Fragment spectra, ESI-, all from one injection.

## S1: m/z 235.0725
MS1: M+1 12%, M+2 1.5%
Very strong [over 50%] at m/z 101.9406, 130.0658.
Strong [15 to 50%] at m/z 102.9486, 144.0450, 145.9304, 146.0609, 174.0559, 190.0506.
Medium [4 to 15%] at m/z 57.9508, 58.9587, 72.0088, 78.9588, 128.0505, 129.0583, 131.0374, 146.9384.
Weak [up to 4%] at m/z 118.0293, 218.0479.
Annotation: Ion formula C11H11N2O4-; adduct and structure open. tR 4.5 min. Energy setting: 35.
Annotated peaks: 190.0506 = C10H8NO3-; 174.0559 = C10H8NO2-; 146.0609 = C9H8NO-; 144.0450 = C9H6NO-; 130.0658 = C9H8N-; 128.0505 = C9H6N-; 72.0088 = C2H2NO2-

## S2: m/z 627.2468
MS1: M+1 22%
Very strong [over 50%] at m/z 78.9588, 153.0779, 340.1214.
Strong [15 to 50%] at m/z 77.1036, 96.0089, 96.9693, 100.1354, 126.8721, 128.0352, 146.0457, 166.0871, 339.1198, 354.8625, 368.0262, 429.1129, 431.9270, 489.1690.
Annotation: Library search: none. No formula scored well. tR 4.7 min. Energy setting: 35.

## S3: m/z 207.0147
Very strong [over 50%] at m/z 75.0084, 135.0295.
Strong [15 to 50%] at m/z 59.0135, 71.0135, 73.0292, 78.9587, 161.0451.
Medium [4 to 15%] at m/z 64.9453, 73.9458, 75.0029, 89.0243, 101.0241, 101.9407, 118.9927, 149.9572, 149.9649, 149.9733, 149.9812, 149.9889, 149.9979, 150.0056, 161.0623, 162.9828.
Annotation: Ion C6H7O8-, likely [M-H]- of C6H8O8; structure open. This spectrum alone may not be enough to confirm it. The spectrum may be mixed. tR 4.7 min. Energy setting: 35.
Annotated peaks: 135.0295 = C4H7O5-; 101.0241 = C4H5O3-; 89.0243 = C3H5O3-; 75.0084 = C2H3O3-; 73.0292 = C3H5O2-; 71.0135 = C3H3O2-; 59.0135 = C2H3O2-
Chance of each structure for C6H8O8 [M-H]-: 3,4-dihydroxy-2-oxalooxybutanoic acid, O=C(O)C(=O)OC(C(=O)O)C(O)CO (0.26); 2,3-dihydroxy-4-oxalooxybutanoic acid, O=C(O)C(=O)OCC(O)C(O)C(=O)O (in silico) (0.05); other (0.69)

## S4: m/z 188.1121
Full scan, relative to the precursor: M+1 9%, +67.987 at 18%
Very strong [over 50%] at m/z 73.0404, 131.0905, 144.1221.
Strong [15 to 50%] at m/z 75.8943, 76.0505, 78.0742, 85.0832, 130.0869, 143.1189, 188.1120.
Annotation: Ion formula C8H15N2O3-; adduct and structure open. The selected precursor is its M+1 isotope peak. tR 4.8 min. Energy setting: 35.

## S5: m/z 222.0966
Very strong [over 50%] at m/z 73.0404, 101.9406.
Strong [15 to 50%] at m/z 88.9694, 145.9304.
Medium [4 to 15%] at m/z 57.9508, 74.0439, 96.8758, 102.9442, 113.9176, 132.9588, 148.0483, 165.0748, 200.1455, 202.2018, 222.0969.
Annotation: Ion formula C11H13N2O3-; adduct and structure open. The selected precursor is its M+1 isotope peak. The spectrum may be mixed. tR 5.3 min. Energy setting: 35.

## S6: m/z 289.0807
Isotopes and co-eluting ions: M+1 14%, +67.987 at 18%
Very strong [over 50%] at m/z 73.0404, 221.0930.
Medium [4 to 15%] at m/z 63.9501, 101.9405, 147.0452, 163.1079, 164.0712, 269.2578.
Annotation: [M-H+HCOONa]- of C11H14N2O3; probably Glycyl-phenylalanine, NCC(=O)NC(Cc1ccccc1)C(=O)O or a near isomer. Another ion of the same compound would help confirm this. tR 5.4 min. Energy setting: 35.
Annotated peaks: 221.0930 = C11H13N2O3-; 164.0712 = C9H10NO2-; 147.0452 = C9H7O2-; 73.0404 = C2H5N2O-

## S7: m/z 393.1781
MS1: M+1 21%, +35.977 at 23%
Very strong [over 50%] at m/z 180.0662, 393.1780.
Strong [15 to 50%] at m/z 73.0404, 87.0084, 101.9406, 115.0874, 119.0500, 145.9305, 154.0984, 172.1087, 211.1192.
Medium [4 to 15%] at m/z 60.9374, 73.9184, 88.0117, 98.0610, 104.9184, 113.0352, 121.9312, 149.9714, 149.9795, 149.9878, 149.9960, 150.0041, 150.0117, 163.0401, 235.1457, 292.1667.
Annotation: Ion formula probably C18H25N4O6-. tR 5.4 min. Energy setting: 35.
Annotated peaks: 393.1780 = C18H25N4O6- precursor; 292.1667 = C15H22N3O3-; 180.0662 = C9H10NO3-; 172.1087 = C7H14N3O2-; 163.0401 = C9H7O3-; 154.0984 = C7H12N3O-; 150.0041 = C3H4NO6-; 119.0500 = C8H7O-; 115.0874 = C5H11N2O-; 113.0352 = C4H5N2O2-; 98.0610 = C5H8NO-; 87.0084 = C3H3O3-; 73.0404 = C2H5N2O-
Chance of each structure for C18H26N4O6 [M-H]-: Asn-Val-Tyr, CC(C)C(NC(=O)C(N)CC(N)=O)C(=O)NC(Cc1ccc(O)cc1)C(=O)O (0.11); CC(C)C(NC(=O)CNC(=O)CN)C(=O)NC(Cc1ccc(O)cc1)C(=O)O (in silico) (0.04); other (0.85)

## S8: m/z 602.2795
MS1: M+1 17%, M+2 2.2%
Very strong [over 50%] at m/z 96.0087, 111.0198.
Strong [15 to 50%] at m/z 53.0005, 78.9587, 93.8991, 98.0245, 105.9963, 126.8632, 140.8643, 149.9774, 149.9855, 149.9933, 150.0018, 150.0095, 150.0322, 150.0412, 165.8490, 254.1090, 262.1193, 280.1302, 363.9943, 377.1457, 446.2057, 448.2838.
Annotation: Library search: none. No formula scored well. tR 5.5 min. Energy setting: 35.

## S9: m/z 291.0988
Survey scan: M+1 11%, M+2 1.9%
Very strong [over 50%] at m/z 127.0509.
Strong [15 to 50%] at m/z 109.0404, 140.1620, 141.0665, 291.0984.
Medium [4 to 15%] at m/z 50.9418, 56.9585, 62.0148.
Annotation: Ion formula probably C14H15N2O5-. tR 5.7 min. Energy setting: 35.
Annotated peaks: 291.0984 = C14H15N2O5- precursor; 141.0665 = C6H9N2O2-; 127.0509 = C5H7N2O2-; 109.0404 = C5H5N2O-
Chance of each structure for C13H14N2O3 [M+HCOO]-: Antineoplaston A10, O=C1CCC(NC(=O)Cc2ccccc2)C(=O)N1 (0.30); other (0.70)

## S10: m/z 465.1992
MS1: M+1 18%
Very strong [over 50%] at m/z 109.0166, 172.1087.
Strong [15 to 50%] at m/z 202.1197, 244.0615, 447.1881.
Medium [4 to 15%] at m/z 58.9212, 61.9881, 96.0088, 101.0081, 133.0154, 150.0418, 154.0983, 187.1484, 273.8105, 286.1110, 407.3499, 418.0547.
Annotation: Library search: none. Ranked ion formulas (unconfirmed): C21H29N4O8-, score 0.75. The first would be C21H30N4O8 as [M-H]-. Assuming C21H29N4O8-: assigned ions: 447.1881 C21H27N4O7-, 244.0615 C13H10NO4-, 202.1197 C8H16N3O3-, 187.1484 C14H19-, 172.1087 C7H14N3O2-, 154.0983 C7H12N3O-, 96.0088 C4H2NO2-. Mass differences fit H2O to 447.1881. tR 7.3 min. Energy setting: 35.

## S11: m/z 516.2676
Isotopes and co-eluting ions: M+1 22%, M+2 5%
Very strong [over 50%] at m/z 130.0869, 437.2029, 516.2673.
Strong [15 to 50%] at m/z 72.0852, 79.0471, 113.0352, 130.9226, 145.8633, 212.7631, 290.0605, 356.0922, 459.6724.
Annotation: Ion formula C22H38N5O9-; adduct and structure open. This scan alone may not settle the call. tR 7.8 min. Energy setting: 35.

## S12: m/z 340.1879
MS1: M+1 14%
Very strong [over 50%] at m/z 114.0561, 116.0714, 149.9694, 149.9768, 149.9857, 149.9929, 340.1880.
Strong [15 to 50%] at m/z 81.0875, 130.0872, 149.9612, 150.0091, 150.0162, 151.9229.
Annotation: Ion formula C16H26N3O5-; adduct and structure open. This scan alone may not settle the call. Some main peaks are unassigned, so the spectrum may be mixed. tR 7.9 min. Energy setting: 35.

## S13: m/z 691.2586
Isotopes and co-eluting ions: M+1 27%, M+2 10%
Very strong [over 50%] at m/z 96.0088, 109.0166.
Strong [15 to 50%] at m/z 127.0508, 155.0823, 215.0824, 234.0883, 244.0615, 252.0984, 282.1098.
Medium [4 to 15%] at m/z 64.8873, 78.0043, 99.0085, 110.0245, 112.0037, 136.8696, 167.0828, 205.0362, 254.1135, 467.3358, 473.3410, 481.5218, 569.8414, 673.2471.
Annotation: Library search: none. No formula scored well. Mass differences fit H2O to 673.2471. tR 8.1 min. Energy setting: 35.

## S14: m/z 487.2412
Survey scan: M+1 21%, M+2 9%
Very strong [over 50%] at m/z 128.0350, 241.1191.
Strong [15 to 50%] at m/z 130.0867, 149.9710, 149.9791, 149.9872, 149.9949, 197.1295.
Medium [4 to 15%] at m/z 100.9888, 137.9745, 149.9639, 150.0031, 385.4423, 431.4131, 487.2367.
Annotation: Ion C21H35N4O9-, likely [M-H]- of C21H36N4O9; structure open. This scan alone may not settle the call. tR 8.2 min. Energy setting: 35.
Annotated peaks: 487.2367 = C21H35N4O9- precursor; 241.1191 = C11H17N2O4-; 197.1295 = C10H17N2O2-; 130.0867 = C6H12NO2-; 128.0350 = C5H6NO3-

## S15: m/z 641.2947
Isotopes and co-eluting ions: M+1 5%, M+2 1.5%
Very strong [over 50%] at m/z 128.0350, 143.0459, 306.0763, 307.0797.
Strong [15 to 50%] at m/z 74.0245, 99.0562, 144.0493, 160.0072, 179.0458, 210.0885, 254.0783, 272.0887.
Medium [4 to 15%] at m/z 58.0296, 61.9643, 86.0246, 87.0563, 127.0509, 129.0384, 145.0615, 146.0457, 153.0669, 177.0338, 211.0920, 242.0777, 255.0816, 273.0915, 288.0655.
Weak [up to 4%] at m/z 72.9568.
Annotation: Ion C30H46N3O10S-, likely [M-H]- of C30H47N3O10S; structure open. The selected precursor is its M+1 isotope peak. tR 9.1 min. Energy setting: 35.

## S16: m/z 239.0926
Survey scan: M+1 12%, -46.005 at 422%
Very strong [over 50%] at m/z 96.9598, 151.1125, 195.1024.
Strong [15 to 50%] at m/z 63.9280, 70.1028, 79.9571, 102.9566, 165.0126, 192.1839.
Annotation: Ion formula C12H15O5-; adduct and structure open. Some main peaks are unassigned, so the spectrum may be mixed. tR 9.4 min. Energy setting: 35.

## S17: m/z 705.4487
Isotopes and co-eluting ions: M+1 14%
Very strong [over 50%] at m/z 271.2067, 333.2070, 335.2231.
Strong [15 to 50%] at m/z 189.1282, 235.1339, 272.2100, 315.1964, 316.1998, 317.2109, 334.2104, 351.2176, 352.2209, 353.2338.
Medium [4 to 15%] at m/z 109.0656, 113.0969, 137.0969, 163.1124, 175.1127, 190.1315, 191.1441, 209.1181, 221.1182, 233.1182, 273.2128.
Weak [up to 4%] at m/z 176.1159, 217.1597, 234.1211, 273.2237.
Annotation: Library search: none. No formula scored well. tR 9.4 min. Energy setting: 35.

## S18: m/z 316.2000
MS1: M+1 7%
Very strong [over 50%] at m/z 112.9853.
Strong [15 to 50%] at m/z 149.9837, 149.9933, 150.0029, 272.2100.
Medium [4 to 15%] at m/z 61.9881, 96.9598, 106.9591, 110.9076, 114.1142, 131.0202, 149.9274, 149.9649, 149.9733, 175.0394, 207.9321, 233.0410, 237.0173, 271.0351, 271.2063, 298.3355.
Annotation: Ion formula C20H27O3-; adduct and structure open. The selected precursor is its M+1 isotope peak. tR 9.4 min. Energy setting: 35.

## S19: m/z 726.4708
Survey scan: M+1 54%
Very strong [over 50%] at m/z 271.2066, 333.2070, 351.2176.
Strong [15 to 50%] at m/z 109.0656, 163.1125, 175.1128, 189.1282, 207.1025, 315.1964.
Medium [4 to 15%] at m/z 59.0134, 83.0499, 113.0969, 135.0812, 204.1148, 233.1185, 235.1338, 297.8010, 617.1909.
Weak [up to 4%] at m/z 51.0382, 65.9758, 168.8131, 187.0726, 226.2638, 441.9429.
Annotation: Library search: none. Ranked ion formulas (unconfirmed): C39H69NO9P-, score 0.71. The first would be C39H70NO9P as [M-H]-. Assuming C39H69NO9P-: peaks explained: 351.2176 C20H31O5-, 333.2070 C20H29O4-, 315.1964 C20H27O3-, 271.2066 C19H27O-, 235.1338 C14H19O3-, 233.1185 C14H17O3-, 207.1025 C12H15O3-, 189.1282 C13H17O-, 175.1128 C12H15O-, 163.1125 C11H15O-, 135.0812 C9H11O-, 113.0969 C7H13O-, 109.0656 C7H9O-, 83.0499 C5H7O-, 59.0134 C2H3O2-. tR 9.5 min. Energy setting: 35.

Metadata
Source: Homo sapiens
MS platform: Thermo Fusion Tribrid Orbitrap
Material: colon biopsy
Clinical group: ulcerative colitis
Treatment: after FMT-AID
Sample: chromatography: Reversed phase; ACQUITY UPLC CSH C18 (100 x 1 mm, 1.7 um); factor: Post-FMT
Data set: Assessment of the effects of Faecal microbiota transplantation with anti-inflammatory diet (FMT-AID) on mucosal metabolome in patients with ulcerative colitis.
